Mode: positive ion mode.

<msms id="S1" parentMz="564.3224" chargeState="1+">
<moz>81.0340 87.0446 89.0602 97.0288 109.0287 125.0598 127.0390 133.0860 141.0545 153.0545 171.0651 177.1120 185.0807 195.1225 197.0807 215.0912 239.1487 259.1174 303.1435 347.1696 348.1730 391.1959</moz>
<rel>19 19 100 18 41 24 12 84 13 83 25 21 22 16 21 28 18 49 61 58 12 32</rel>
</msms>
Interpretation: Likely formula C23H46O14 ([M+NH4]+, ion C23H50NO14+). RT 2.1 min.
Fragment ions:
- 81.0340 C5H5O+
- 87.0446 C4H7O2+
- 89.0602 C4H9O2+
- 97.0288 C5H5O2+
- 109.0287 C6H5O2+
- 125.0598 C7H9O2+
- 127.0390 C6H7O3+
- 133.0860 C6H13O3+
- 141.0545 C7H9O3+
- 153.0545 C8H9O3+
- 171.0651 C8H11O4+
- 177.1120 C8H17O4+
- 185.0807 C9H13O4+
- 195.1225 C8H19O5+
- 197.0807 C10H13O4+
- 215.0912 C10H15O5+
- 239.1487 C10H23O6+
- 259.1174 C12H19O6+
- 303.1435 C14H23O7+

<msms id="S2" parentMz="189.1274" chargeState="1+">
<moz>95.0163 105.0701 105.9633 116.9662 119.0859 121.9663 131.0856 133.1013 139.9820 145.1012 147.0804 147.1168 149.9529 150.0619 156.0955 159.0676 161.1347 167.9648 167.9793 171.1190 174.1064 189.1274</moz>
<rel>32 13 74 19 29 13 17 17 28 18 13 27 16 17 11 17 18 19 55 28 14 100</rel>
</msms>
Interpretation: Ion formula C13H17O+; adduct and structure open. Much of the strong signal is not assigned to this ion. RT 2.0 min.

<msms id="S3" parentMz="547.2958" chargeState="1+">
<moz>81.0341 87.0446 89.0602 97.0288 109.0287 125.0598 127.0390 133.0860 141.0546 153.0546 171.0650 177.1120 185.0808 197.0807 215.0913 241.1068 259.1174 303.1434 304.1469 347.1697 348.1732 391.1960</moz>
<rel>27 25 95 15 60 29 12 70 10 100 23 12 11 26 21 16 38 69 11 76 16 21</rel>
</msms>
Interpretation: Tentative composition C23H47O14+. This ion alone may not settle the call. RT 2.1 min.
Fragment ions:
- 81.0341 C5H5O+
- 87.0446 C4H7O2+
- 89.0602 C4H9O2+
- 97.0288 C5H5O2+
- 109.0287 C6H5O2+
- 125.0598 C7H9O2+
- 127.0390 C6H7O3+
- 133.0860 C6H13O3+
- 141.0546 C7H9O3+
- 153.0546 C8H9O3+
- 171.0650 C8H11O4+
- 177.1120 C8H17O4+
- 185.0808 C9H13O4+
- 197.0807 C10H13O4+
- 215.0913 C10H15O5+
- 241.1068 C12H17O5+
- 259.1174 C12H19O6+

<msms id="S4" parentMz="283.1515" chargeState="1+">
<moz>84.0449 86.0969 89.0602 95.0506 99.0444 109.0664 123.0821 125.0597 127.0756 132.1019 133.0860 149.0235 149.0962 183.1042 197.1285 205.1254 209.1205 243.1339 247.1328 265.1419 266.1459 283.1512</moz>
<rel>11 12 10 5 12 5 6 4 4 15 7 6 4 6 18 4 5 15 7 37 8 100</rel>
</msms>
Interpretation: Neutral losses: H2O to 265.1419. By mass alone: 133.0860 C6H13O3+, 132.1019 C6H14NO2+, 127.0756 C7H11O2+, 99.0444 C5H7O2+, 89.0602 C4H9O2+, 86.0969 C5H12N+, 84.0449 C4H6NO+. Commonly read as 133.0860 (polyethylene glycol unit), 89.0602 (polyethylene glycol unit), 86.0969 (leucine or isoleucine immonium), though other structures fit. No formula scored well. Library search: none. RT 2.0 min.

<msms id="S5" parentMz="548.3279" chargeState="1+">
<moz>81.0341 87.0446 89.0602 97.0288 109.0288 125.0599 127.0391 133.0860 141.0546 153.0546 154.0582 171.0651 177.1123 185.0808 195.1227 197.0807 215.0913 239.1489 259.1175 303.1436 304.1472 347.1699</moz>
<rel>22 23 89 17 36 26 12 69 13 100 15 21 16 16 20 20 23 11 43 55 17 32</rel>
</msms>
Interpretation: Likely formula C23H46O13 ([M+NH4]+, ion C23H50NO13+). RT 2.0 min.
Fragment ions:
- 81.0341 C5H5O+
- 87.0446 C4H7O2+
- 89.0602 C4H9O2+
- 97.0288 C5H5O2+
- 109.0288 C6H5O2+
- 125.0599 C7H9O2+
- 127.0391 C6H7O3+
- 133.0860 C6H13O3+
- 141.0546 C7H9O3+
- 153.0546 C8H9O3+
- 171.0651 C8H11O4+
- 177.1123 C8H17O4+
- 185.0808 C9H13O4+
- 195.1227 C8H19O5+
- 197.0807 C10H13O4+
- 215.0913 C10H15O5+
- 239.1489 C10H23O6+
- 259.1175 C12H19O6+

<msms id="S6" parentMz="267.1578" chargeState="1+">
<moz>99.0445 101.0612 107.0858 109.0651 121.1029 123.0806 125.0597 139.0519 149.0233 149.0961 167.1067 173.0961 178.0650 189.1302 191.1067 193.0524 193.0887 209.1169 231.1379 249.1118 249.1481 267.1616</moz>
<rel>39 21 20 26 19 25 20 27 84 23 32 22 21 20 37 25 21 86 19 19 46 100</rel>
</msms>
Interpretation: Neutral losses: H2O to 249.1481, 2 H2O to 231.1379. By mass alone: 149.0961 C10H13O+, 125.0597 C7H9O2+, 123.0806 C8H11O+, 109.0651 C7H9O+, 107.0858 C8H11+, 99.0445 C5H7O2+. No formula scored well. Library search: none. RT 2.0 min.

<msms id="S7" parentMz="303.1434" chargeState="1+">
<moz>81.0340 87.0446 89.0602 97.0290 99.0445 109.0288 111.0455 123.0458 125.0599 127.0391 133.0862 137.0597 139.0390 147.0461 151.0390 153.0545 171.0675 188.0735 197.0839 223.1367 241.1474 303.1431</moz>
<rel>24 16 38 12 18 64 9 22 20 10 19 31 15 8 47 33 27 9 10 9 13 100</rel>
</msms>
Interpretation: Candidate ion formulas, none certain: C14H23O7+, score 0.65. The first would be C14H22O7 as [M+H]+. Under C14H23O7+: main product ions: 153.0545 C8H9O3+, 151.0390 C8H7O3+, 139.0390 C7H7O3+, 137.0597 C8H9O2+, 133.0862 C6H13O3+, 127.0391 C6H7O3+, 125.0599 C7H9O2+, 109.0288 C6H5O2+, 99.0445 C5H7O2+, 97.0290 C5H5O2+, 89.0602 C4H9O2+, 87.0446 C4H7O2+, 81.0340 C5H5O+. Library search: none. RT 2.1 min.

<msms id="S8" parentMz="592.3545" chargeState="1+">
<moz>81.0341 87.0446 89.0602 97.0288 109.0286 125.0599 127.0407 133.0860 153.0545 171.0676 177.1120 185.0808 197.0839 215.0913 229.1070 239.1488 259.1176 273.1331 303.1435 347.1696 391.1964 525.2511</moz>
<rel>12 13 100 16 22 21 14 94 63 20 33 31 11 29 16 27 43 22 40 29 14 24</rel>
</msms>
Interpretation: Tentative composition C25H54NO14+. RT 2.0 min.
Fragment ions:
- 81.0341 C5H5O+
- 87.0446 C4H7O2+
- 89.0602 C4H9O2+
- 97.0288 C5H5O2+
- 109.0286 C6H5O2+
- 125.0599 C7H9O2+
- 133.0860 C6H13O3+
- 153.0545 C8H9O3+
- 171.0676 C11H9NO+•
- 177.1120 C8H17O4+
- 185.0808 C9H13O4+
- 197.0839 C13H11NO+•
- 215.0913 C10H15O5+
- 229.1070 C11H17O5+
- 239.1488 C10H23O6+
- 259.1176 C12H19O6+
- 273.1331 C13H21O6+
- 303.1435 C14H23O7+

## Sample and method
Listed for the study as a whole: Homo sapiens, environmental samples
Acquired on: Orbitrap (Q-Exactive)
Study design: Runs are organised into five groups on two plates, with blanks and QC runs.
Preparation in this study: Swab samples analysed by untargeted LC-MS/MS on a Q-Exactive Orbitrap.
Material: swab
